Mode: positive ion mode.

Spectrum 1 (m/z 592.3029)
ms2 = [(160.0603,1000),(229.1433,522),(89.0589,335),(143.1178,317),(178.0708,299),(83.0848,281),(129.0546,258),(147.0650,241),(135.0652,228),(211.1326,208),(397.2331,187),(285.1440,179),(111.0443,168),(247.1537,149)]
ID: Low-mass fragments fit 143.1178 C7H15N2O+, 135.0652 C5H11O4+, 129.0546 C6H9O3+, 111.0443 C6H7O2+. Formula: undetermined. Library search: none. Elutes at 236 s.

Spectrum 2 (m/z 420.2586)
ms2 = [(229.1433,1000,"C12H21O4+"),(89.0602,888,"C4H9O2+"),(111.0443,738,"C6H7O2+"),(129.0547,711,"C6H9O3+"),(227.1273,678,"C12H19O4+"),(95.0860,654,"C7H11+"),(83.0861,630,"C6H11+"),(103.0757,612,"C5H11O2+"),(385.2224,589,"C20H33O7+ (H2O + NH3 lost)"),(147.0651,547,"C6H11O4+"),(245.1378,477,"C12H21O5+"),(133.0859,473),(125.0962,465,"C8H13O+"),(211.1327,441,"C12H19O3+")]
ID: Tentative composition C20H38NO8+. Confidence 0.84. Elutes at 238 s.
Candidates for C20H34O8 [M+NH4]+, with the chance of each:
- Botcinolide, CCCCC(O)C=CC(=O)OC1C(C)OC(=O)C(C)C(O)C(C)(O)C(O)C1C, p=14%
- other, p=86%

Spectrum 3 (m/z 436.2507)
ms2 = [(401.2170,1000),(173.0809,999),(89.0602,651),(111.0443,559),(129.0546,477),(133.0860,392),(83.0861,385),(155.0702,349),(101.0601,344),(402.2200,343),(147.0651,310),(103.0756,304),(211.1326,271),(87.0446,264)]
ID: Low-mass fragments fit 155.0702 C8H11O3+, 129.0546 C6H9O3+, 111.0443 C6H7O2+, 103.0756 C5H11O2+, 101.0601 C5H9O2+, 89.0602 C4H9O2+, 87.0446 C4H7O2+, 83.0861 C6H11+. Often a marker: 89.0602 (polyethylene glycol unit); isomers are possible. Formula: undetermined. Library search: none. Elutes at 239 s.

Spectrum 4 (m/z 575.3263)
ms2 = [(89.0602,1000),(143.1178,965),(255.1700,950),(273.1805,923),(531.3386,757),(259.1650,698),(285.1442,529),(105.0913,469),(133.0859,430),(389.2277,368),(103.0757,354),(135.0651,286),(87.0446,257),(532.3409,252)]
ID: Mass differences fit CO2 to 531.3386. Low-mass fragments fit 143.1178 C7H15N2O+, 105.0913 C5H13O2+, 103.0757 C5H11O2+, 89.0602 C4H9O2+, 87.0446 C4H7O2+. Often a marker: 89.0602 (polyethylene glycol unit); isomers are possible. Formula: undetermined. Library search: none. Elutes at 243 s.

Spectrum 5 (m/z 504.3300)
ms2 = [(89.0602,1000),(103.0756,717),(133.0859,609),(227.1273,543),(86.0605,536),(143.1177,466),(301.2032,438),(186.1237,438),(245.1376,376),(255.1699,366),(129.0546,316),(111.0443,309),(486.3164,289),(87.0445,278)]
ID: Low-mass fragments fit 143.1177 C7H15N2O+, 129.0546 C6H9O3+, 111.0443 C6H7O2+, 103.0756 C5H11O2+, 89.0602 C4H9O2+, 87.0445 C4H7O2+, 86.0605 C4H8NO+. Often a marker: 89.0602 (polyethylene glycol unit); isomers are possible. Formula: undetermined. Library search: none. Elutes at 243 s.

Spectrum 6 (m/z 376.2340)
ms2 = [(83.0861,1000,"C6H11+"),(111.0443,790,"C6H7O2+"),(129.0547,744,"C6H9O3+"),(215.1275,606,"C11H19O4+"),(128.0706,561,"C6H10NO2+"),(147.0651,524,"C6H11O4+"),(101.0601,504,"C5H9O2+"),(358.2221,498,"C18H32NO6+ (H2O lost)"),(272.1489,489,"C13H22NO5+"),(211.1327,297,"C12H19O3+"),(101.0964,252,"C6H13O+"),(229.1431,247,"C12H21O4+"),(315.2164,146,"C17H31O5+ (CH3NO2 lost)"),(359.2238,143)]
ID: Tentative composition C18H34NO7+. Confidence 0.65. Elutes at 244 s.

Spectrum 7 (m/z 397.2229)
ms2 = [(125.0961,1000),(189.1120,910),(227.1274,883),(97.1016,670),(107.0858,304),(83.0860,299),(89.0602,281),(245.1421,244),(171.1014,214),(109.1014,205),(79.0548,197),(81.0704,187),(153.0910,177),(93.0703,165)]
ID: Low-mass fragments fit 171.1014 C9H15O3+, 125.0961 C8H13O+, 109.1014 C8H13+, 107.0858 C8H11+, 97.1016 C7H13+, 93.0703 C7H9+, 89.0602 C4H9O2+, 83.0860 C6H11+, 81.0704 C6H9+, 79.0548 C6H7+. Often a marker: 89.0602 (polyethylene glycol unit); isomers are possible. Formula: undetermined. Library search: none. Elutes at 244 s.

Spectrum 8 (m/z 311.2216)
ms2 = [(293.2105,1000),(275.2048,327),(99.0808,313,"C6H11O+"),(125.0962,282,"C8H13O+"),(95.0859,280,"C7H11+"),(107.0859,271,"C8H11+"),(81.0705,266,"C6H9+"),(294.2139,262),(109.1015,254,"C8H13+"),(151.1117,252,"C10H15O+"),(311.2259,232,"precursor"),(139.1117,231,"C9H15O+"),(163.1117,229,"C11H15O+"),(93.0703,203,"C7H9+")]
ID: Ion formula C18H31O4+; adduct and structure open. Confidence 1.00. Elutes at 245 s.

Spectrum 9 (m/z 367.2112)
ms2 = [(83.0861,1000,"C6H11+"),(101.0964,796,"C6H13O+"),(149.0232,201,"C8H5O3+"),(84.0893,75),(102.0997,64)]
ID: Ion C20H31O6+, likely [M+H]+ of C20H30O6; structure open. Confidence 0.88. Elutes at 246 s.
Candidates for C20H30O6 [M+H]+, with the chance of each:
- bis(6-hydroxyhexyl) benzene-1,3-dicarboxylate, O=C(OCCCCCCO)c1cccc(C(=O)OCCCCCCO)c1, p=13%
- bis(6-hydroxyhexyl) benzene-1,4-dicarboxylate, O=C(OCCCCCCO)c1ccc(C(=O)OCCCCCCO)cc1, p=7%
- other, p=80%

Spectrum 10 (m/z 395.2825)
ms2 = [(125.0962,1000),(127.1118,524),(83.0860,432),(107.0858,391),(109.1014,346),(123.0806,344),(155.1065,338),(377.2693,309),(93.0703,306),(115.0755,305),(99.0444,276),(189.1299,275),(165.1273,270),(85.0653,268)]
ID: Low-mass fragments fit 165.1273 C11H17O+, 155.1065 C9H15O2+, 127.1118 C8H15O+, 125.0962 C8H13O+, 123.0806 C8H11O+, 115.0755 C6H11O2+, 109.1014 C8H13+, 107.0858 C8H11+, 99.0444 C5H7O2+, 93.0703 C7H9+, 85.0653 C5H9O+, 83.0860 C6H11+. Formula: undetermined. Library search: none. Elutes at 246 s.

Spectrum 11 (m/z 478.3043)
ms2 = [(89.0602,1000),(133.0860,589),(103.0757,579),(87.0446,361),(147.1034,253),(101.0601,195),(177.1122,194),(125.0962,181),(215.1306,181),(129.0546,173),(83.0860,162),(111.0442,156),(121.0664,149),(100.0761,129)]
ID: Low-mass fragments fit 129.0546 C6H9O3+, 125.0962 C8H13O+, 111.0442 C6H7O2+, 103.0757 C5H11O2+, 101.0601 C5H9O2+, 100.0761 C5H10NO+, 89.0602 C4H9O2+, 87.0446 C4H7O2+, 83.0860 C6H11+. Often a marker: 89.0602 (polyethylene glycol unit); isomers are possible. Formula: undetermined. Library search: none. Elutes at 247 s.

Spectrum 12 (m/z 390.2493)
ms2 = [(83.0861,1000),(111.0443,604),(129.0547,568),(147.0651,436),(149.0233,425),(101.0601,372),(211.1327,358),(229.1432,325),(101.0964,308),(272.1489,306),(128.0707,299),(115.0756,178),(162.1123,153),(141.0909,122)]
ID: Low-mass fragments fit 162.1123 C7H16NO3+, 149.0233 C8H5O3+, 141.0909 C8H13O2+, 129.0547 C6H9O3+, 128.0707 C6H10NO2+, 115.0756 C6H11O2+, 111.0443 C6H7O2+, 101.0964 C6H13O+, 101.0601 C5H9O2+, 83.0861 C6H11+. Often a marker: 149.0233 (phthalate); isomers are possible. Formula candidates: C19H36NO7+ (95% of fragment height). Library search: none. Elutes at 247 s.

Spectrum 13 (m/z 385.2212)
ms2 = [(95.0859,1000,"C7H11+"),(83.0861,893,"C6H11+"),(125.0961,607,"C8H13O+"),(385.2212,583,"precursor"),(97.1016,408,"C7H13+"),(101.0964,402,"C6H13O+"),(189.1119,397,"C9H17O4+"),(109.1014,311,"C8H13+"),(107.0857,295,"C8H11+"),(227.1271,268),(81.0704,227,"C6H9+"),(99.0444,215,"C5H7O2+"),(111.0807,212,"C7H11O+"),(89.0602,203,"C4H9O2+")]
ID: Tentative composition C20H33O7+. This ion alone may not settle the call. Confidence 0.83. Elutes at 247 s.

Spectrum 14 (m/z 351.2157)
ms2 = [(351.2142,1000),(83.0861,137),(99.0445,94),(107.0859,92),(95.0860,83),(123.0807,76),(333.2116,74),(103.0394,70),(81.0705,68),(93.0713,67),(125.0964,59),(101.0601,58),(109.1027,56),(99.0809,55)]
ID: Formula candidates: C20H31O5+ (81% of fragment height). Under C20H31O5+: fragments: 125.0964 C8H13O+, 123.0807 C8H11O+, 107.0859 C8H11+, 103.0394 C4H7O3+, 101.0601 C5H9O2+, 99.0809 C6H11O+, 99.0445 C5H7O2+, 95.0860 C7H11+, 83.0861 C6H11+, 81.0705 C6H9+. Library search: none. Elutes at 248 s.

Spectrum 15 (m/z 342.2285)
ms2 = [(189.1120,1000,"C9H17O4+"),(95.0860,841,"C7H11+"),(125.0977,610),(249.1845,563,"C16H25O2+ (C2H7NO3 lost)"),(107.0859,474,"C8H11+"),(76.0399,409,"C2H6NO2+"),(123.0805,408,"C8H11O+"),(97.1016,402,"C7H13+"),(182.1176,365,"C10H16NO2+"),(109.1014,360,"C8H13+"),(93.0703,340,"C7H9+"),(81.0705,327,"C6H9+"),(228.1230,318,"C11H18NO4+"),(215.1273,294,"C11H19O4+")]
ID: A weak lead: FA 16:2;O2 amide of glycine, C18H31NO5, [M+H]+. Confidence 0.53. Elutes at 249 s.

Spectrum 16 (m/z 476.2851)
ms2 = [(89.0602,1000,"C4H9O2+"),(230.1384,633,"C11H20NO4+"),(315.2161,504),(133.0859,485),(103.0757,469,"C5H11O2+"),(83.0860,348,"C6H11+"),(129.0547,346,"C6H9O3+"),(100.0760,331),(101.0600,322,"C5H9O2+"),(111.0443,310,"C6H7O2+"),(147.0650,274,"C6H11O4+"),(87.0446,273,"C4H7O2+"),(215.1274,232,"C11H19O4+"),(147.1034,189)]
ID: Tentative composition C23H42NO9+. A better scan would help confirm this. Confidence 0.79. Elutes at 249 s.

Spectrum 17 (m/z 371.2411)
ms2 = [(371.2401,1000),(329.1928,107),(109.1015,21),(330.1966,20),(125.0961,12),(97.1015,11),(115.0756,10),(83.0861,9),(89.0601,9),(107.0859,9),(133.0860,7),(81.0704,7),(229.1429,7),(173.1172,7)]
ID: Low-mass fragments fit 173.1172 C9H17O3+, 125.0961 C8H13O+, 115.0756 C6H11O2+, 109.1015 C8H13+, 107.0859 C8H11+, 97.1015 C7H13+, 89.0601 C4H9O2+, 83.0861 C6H11+, 81.0704 C6H9+. Formula: undetermined. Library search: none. Elutes at 250 s.

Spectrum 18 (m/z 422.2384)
ms2 = [(115.0755,1000,"C6H11O2+"),(123.1169,106,"C9H15+"),(97.0651,85,"C6H9O+"),(116.0788,71)]
ID: Tentative composition C19H36NO9+. Confidence 0.51. Elutes at 251 s.

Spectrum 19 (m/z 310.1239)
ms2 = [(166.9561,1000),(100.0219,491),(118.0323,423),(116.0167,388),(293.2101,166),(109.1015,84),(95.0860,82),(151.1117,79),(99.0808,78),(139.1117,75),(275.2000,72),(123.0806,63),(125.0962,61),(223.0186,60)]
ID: Low-mass fragments fit 151.1117 C10H15O+, 139.1117 C9H15O+, 125.0962 C8H13O+, 123.0806 C8H11O+, 109.1015 C8H13+, 99.0808 C6H11O+, 95.0860 C7H11+. Formula: undetermined. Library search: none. Elutes at 251 s.

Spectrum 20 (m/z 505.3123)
ms2 = [(215.1276,1000,"C11H19O4+"),(255.1699,870,"C13H23N2O3+"),(273.1805,638,"C13H25N2O4+"),(105.0913,489,"C5H13O2+"),(143.1178,464,"C7H15N2O+"),(111.0443,276,"C6H7O2+"),(129.0546,266,"C6H9O3+"),(87.0809,237,"C5H11O+"),(359.2536,225,"C18H35N2O5+"),(256.1732,154),(147.0650,145,"C6H11O4+"),(101.0600,142,"C5H9O2+"),(216.1310,138),(487.3004,117)]
ID: Ion C24H45N2O9+, likely [M+H]+ of C24H44N2O9; structure open. Confidence 0.81. Elutes at 251 s.

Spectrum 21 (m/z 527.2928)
ms2 = [(527.2938,1000,"precursor"),(89.0602,112,"C4H9O2+"),(381.2357,77,"C18H34N2NaO5+"),(133.0860,62),(103.0757,60,"C5H11O2+"),(87.0446,34,"C4H7O2+"),(382.2390,20),(177.1119,19),(147.1034,17),(399.2461,17,"C18H36N2NaO6+"),(423.2087,16),(101.0601,15,"C5H9O2+"),(125.0963,15,"C8H13O+"),(397.2313,14,"C18H34N2NaO6+")]
ID: Ion C24H44N2NaO9+, likely [M+Na]+ of C24H44N2O9; structure open. This ion alone may not settle the call. Confidence 0.77. Elutes at 251 s.

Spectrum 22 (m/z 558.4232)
ms2 = [(117.0912,1000,"C6H13O2+"),(175.1328,429,"C9H19O3+"),(89.0602,195,"C4H9O2+"),(233.1745,149,"C12H25O4+"),(103.0757,143,"C5H11O2+"),(115.0756,133,"C6H11O2+"),(133.0859,123),(118.0945,72),(87.0445,68,"C4H7O2+"),(99.0808,53,"C6H11O+"),(147.1015,46,"C7H15O3+"),(447.3466,46),(176.1362,44),(291.2163,41,"C15H31O5+")]
ID: [M+NH4]+ of C27H56O10; best candidate, uncertain: PPG (9), CC(O)COC(C)COC(C)COC(C)COC(C)COC(C)COC(C)COC(C)COC(C)CO. Likely class: Organooxygen compounds. Confidence 0.64. Elutes at 253 s.
Candidates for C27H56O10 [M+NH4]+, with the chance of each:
- PPG (9), CC(O)COC(C)COC(C)COC(C)COC(C)COC(C)COC(C)COC(C)COC(C)CO, p=64%
- other, p=36%

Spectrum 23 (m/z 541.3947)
ms2 = [(117.0912,1000,"C6H13O2+"),(89.0602,410,"C4H9O2+"),(175.1328,327,"C9H19O3+"),(103.0757,272,"C5H11O2+"),(133.0859,222),(115.0755,182,"C6H11O2+"),(262.1652,172),(87.0446,164,"C4H7O2+"),(125.0962,142,"C8H13O+"),(97.0652,130,"C6H9O+"),(395.2514,109),(479.2959,101),(387.2371,100),(147.1015,89,"C7H15O3+")]
ID: Tentatively PPG (9), CC(O)COC(C)COC(C)COC(C)COC(C)COC(C)COC(C)COC(C)COC(C)CO or a related isomer (C27H56O10, [M+H]+). Confidence 0.65. Elutes at 254 s.
Candidates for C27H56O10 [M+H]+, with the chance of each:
- PPG (9), CC(O)COC(C)COC(C)COC(C)COC(C)COC(C)COC(C)COC(C)COC(C)CO, p=32%
- other, p=68%

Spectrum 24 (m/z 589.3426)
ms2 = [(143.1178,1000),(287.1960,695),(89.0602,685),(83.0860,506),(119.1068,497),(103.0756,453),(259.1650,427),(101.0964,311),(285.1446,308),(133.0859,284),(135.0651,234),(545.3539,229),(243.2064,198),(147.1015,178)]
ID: Mass differences fit CO2 to 545.3539. Low-mass fragments fit 147.1015 C7H15O3+, 143.1178 C7H15N2O+, 119.1068 C6H15O2+, 103.0756 C5H11O2+, 101.0964 C6H13O+, 89.0602 C4H9O2+, 83.0860 C6H11+. Often a marker: 89.0602 (polyethylene glycol unit); isomers are possible. Formula: undetermined. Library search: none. Elutes at 255 s.

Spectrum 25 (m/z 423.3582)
ms2 = [(423.3571,1000,"precursor"),(123.1169,762,"C9H15+"),(240.2318,323,"C15H30NO+"),(332.2580,195),(115.0755,139,"C6H11O2+"),(81.0704,135,"C6H9+"),(124.1202,114),(95.0859,88,"C7H11+"),(89.0602,87),(241.2352,69),(83.0860,62,"C6H11+"),(121.0649,58,"C8H9O+"),(133.0860,57),(333.2611,52)]
ID: Tentative composition C25H47N2O3+. Confidence 0.70. Elutes at 255 s.

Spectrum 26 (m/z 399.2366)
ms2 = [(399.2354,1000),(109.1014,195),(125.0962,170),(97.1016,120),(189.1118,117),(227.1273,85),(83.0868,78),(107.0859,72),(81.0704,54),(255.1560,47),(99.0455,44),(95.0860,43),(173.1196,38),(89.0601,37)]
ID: Low-mass fragments fit 125.0962 C8H13O+, 109.1014 C8H13+, 107.0859 C8H11+, 97.1016 C7H13+, 95.0860 C7H11+, 89.0601 C4H9O2+, 81.0704 C6H9+. Often a marker: 89.0601 (polyethylene glycol unit); isomers are possible. Formula candidates: C21H35O7+ (61% of fragment height). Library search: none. Elutes at 256 s.

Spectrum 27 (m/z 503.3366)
ms2 = [(227.1274,1000,"C12H19O4+"),(89.0602,934),(469.2423,730),(103.0757,508,"C5H11O2+"),(133.0875,472),(315.2162,462,"C17H31O5+"),(125.0961,438,"C8H13O+"),(83.0861,366,"C6H11+"),(245.1377,355),(189.1148,325),(257.1856,291),(171.1131,288),(111.0443,284,"C6H7O2+"),(129.0563,259)]
ID: Tentative composition C30H47O6+. Confidence 0.83. Elutes at 256 s.
Candidates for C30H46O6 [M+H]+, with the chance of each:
- 22-Deoxocucurbitacin D, CC(C)(O)C=CCC(C)(O)C1C(O)CC2(C)C3CC=C4C(CC(O)C(=O)C4(C)C)C3(C)C(=O)CC12C, p=9%
- 22-Deoxoisocucurbitacin D, CC(C)(O)C=CCC(C)(O)C1C(O)CC2(C)C3CC=C4C(CC(=O)C(O)C4(C)C)C3(C)C(=O)CC12C, p=3%
- other, p=88%

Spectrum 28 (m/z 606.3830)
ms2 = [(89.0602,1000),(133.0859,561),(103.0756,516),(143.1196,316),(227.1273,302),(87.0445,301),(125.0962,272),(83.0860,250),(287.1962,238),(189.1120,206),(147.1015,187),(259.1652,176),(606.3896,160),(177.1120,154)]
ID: Low-mass fragments fit 147.1015 C7H15O3+, 125.0962 C8H13O+, 103.0756 C5H11O2+, 89.0602 C4H9O2+, 87.0445 C4H7O2+, 83.0860 C6H11+. Often a marker: 89.0602 (polyethylene glycol unit); isomers are possible. Formula: undetermined. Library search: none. Elutes at 256 s.

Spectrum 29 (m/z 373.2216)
ms2 = [(83.0860,1000,"C6H11+"),(129.0546,976,"C6H9O3+"),(111.0443,929,"C6H7O2+"),(115.0755,768,"C6H11O2+"),(147.0650,744,"C6H11O4+"),(229.1431,677,"C12H21O4+"),(101.0600,632,"C5H9O2+"),(211.1326,575,"C12H19O3+"),(99.0808,341,"C6H11O+"),(141.0908,242,"C8H13O2+"),(95.0859,206,"C7H11+"),(125.0962,182,"C8H13O+"),(97.0651,179,"C6H9O+"),(81.0704,177,"C6H9+")]
ID: Tentative composition C19H33O7+. This ion alone may not settle the call. Confidence 0.86. Elutes at 257 s.

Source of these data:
Listed for the study as a whole: Homo sapiens, environmental samples
Acquired on: Orbitrap (Q-Exactive)
Preparation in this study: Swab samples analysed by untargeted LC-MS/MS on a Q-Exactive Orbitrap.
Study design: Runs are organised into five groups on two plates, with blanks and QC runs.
Material: swab
